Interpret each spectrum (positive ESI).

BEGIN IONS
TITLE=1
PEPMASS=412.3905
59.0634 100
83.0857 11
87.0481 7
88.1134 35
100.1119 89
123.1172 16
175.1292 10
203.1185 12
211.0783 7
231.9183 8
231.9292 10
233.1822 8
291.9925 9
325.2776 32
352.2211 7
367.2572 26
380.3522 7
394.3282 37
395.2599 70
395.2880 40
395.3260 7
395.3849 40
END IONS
Fragments with one fitting formula: 123.1172 C9H15+, 100.1119 C6H14N+, 83.0857 C6H11+. Observed at 156 s.

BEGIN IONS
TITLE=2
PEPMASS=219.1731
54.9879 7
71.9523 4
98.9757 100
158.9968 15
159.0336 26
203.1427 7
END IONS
Best ion formula, uncertain: C15H23O+. This spectrum alone may not be enough to confirm it. Some main peaks are unassigned, so the spectrum may be mixed. Observed at 298 s.

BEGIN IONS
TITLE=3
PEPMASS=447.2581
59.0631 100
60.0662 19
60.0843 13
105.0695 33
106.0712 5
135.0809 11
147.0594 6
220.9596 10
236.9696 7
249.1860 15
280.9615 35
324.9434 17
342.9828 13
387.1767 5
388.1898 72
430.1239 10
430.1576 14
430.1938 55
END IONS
Fragments with one fitting formula: 135.0809 C9H11O+, 105.0695 C8H9+. Observed at 32 s.

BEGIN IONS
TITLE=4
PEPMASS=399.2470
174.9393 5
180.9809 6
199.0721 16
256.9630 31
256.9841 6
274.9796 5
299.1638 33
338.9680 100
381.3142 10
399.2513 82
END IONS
Best ion formula, uncertain: C18H40O7P+. This scan alone may not settle the call. Observed at 254 s.

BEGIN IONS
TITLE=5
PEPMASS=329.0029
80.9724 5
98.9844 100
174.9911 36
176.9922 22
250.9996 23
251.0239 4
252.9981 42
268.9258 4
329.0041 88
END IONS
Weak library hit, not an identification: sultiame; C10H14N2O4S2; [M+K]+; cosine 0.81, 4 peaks. Observed at 565 s.

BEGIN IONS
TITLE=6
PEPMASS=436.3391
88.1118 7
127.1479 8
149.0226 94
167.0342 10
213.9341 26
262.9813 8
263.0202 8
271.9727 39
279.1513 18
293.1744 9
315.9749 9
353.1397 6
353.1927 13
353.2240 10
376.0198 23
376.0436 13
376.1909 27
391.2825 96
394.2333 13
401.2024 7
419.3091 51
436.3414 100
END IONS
Mass differences fit C2H7N to 391.2825. Fragments with one fitting formula: 127.1479 C9H19+, 88.1118 C5H14N+. Observed at 568 s.

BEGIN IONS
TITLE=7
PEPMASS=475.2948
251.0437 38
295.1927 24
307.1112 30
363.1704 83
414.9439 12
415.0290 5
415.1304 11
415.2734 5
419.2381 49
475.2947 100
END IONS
Best ion formula, uncertain: C28H44O4P+. This spectrum alone may not be enough to confirm it. Observed at 591 s.

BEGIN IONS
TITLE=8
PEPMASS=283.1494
96.9504 12
102.9694 37
114.9611 100 H4O3PS+
162.9905 17
163.0245 27
171.0225 36
181.0668 5
181.9842 5
196.1413 7
222.9648 4
223.0443 10
223.0820 7
223.1023 6
227.0872 24 C8H20O3PS+ (loss of C4H8)
241.1262 5
283.1519 49 C12H28O3PS+ precursor
END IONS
Best ion formula, uncertain: C12H28O3PS+. Class: Organic phosphoric acids and derivatives. Observed at 404 s.

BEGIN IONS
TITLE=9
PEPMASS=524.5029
224.2342 5
236.2364 69 C16H30N+
254.2454 10
488.4754 5
506.4917 100 C33H64NO2+ (loss of H2O)
524.5021 19 C33H66NO3+ precursor
END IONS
Probably Cer 33:1;O2, C33H65NO3, as [M+H]+. Observed at 397 s.

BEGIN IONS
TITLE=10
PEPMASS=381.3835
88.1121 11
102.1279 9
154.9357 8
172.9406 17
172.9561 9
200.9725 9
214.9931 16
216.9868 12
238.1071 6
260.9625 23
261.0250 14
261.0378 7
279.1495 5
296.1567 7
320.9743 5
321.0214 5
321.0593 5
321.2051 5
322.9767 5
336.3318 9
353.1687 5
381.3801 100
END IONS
Fragments with one fitting formula: 102.1279 C6H16N+, 88.1121 C5H14N+. Observed at 233 s.

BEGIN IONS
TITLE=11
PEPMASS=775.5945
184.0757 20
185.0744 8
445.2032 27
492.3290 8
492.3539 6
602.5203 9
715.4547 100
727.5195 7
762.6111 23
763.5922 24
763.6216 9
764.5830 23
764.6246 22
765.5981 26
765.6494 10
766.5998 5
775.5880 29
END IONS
Best ion formula, uncertain: C42H84N2O8P+. Some main peaks are unassigned, so the spectrum may be mixed. Observed at 426 s.

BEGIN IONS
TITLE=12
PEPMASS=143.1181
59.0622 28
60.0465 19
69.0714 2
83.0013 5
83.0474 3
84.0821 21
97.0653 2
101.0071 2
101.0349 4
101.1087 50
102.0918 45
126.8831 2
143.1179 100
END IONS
Best ion formula, uncertain: C7H15N2O+. This spectrum alone may not be enough to confirm it. Observed at 73 s.

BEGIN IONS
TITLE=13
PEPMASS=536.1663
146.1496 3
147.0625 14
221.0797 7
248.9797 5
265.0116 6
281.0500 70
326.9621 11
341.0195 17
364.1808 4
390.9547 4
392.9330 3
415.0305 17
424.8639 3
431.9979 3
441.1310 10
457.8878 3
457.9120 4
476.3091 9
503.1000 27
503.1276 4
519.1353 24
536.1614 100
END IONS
Likely siloxane background ion. Observed at 650 s.

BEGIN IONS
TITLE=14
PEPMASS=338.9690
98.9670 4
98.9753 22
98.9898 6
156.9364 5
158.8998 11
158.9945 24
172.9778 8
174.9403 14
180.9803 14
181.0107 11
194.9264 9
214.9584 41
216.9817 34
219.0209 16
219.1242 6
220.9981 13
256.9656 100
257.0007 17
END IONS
Likely inorganic or metal-containing ion. Observed at 15 s.

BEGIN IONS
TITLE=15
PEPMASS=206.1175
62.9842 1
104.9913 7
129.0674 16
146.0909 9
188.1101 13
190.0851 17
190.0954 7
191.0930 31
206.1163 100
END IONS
C12H16NO2+; most likely C12H15NO2 as [M+H]+. No structure assigned. Observed at 26 s.

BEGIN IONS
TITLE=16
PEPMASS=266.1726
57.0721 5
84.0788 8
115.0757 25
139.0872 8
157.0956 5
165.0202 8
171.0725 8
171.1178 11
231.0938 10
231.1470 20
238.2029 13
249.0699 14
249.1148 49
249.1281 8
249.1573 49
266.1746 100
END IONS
Fragments with one fitting formula: 115.0757 C6H11O2+. Observed at 26 s.

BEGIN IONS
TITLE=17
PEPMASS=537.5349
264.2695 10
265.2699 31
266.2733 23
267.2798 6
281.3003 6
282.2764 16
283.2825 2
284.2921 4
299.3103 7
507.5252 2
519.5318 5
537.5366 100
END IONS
Best ion formula, uncertain: C34H69N2O2+. Observed at 431 s.

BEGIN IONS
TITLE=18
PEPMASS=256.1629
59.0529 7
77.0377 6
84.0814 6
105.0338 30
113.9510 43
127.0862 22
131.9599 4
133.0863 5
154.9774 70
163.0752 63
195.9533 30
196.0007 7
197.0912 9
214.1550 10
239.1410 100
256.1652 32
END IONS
Fragments with one fitting formula: 84.0814 C5H10N+, 77.0377 C6H5+. Observed at 515 s.

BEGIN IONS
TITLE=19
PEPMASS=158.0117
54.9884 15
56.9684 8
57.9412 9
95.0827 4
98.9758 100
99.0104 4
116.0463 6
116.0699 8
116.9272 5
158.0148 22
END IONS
Likely inorganic or metal-containing ion. Observed at 101 s.

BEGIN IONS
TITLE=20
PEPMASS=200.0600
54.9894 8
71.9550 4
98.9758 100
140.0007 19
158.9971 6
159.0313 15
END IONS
Likely calcium adduct ion: CaC7H14NO3+. Observed at 475 s.

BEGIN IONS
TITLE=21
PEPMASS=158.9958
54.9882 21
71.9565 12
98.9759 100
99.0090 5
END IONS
Likely inorganic or metal-containing ion. Observed at 70 s.

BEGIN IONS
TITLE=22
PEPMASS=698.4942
119.0858 17 C9H11+
413.3271 4 C24H45O5+
681.4718 100 C42H65O7+ (loss of NH3)
698.4956 42 C42H68NO7+ precursor
END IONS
Best ion formula, uncertain: C42H68NO7+. Observed at 373 s.
Ranked candidates for C42H64O7 [M+NH4]+: CCCCCCCCCCCCCCCCCC(=O)OCC(O)C1OC(c2ccc(C)c(C)c2)OC2COC(c3ccc(C)c(C)c3)OC21: 0.14; none of these: 0.86

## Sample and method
Source given for the study: Homo sapiens
Dataset: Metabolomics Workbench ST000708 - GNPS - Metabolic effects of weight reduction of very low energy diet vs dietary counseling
